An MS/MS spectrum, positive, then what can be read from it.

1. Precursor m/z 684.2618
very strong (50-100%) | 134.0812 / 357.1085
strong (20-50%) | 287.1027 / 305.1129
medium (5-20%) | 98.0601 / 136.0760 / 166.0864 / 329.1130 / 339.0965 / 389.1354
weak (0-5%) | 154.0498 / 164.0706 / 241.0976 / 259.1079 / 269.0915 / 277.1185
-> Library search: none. No formula scored well. By mass alone: 166.0864 C9H12NO2+, 136.0760 C8H10NO+, 134.0812 C5H12NO3+, 98.0601 C5H8NO+. RT = 2.1 min

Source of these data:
Sample origin: Cucumis melo
Acquired on: q-exactive
Study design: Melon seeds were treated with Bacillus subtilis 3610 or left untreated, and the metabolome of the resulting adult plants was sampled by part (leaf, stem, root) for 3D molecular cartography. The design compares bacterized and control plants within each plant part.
Material: leaf
Treatment: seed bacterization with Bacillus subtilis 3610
Time: 45 days plant
Study: Bacterized plants 2 - control and 3610
Keywords: Bacillus, melon
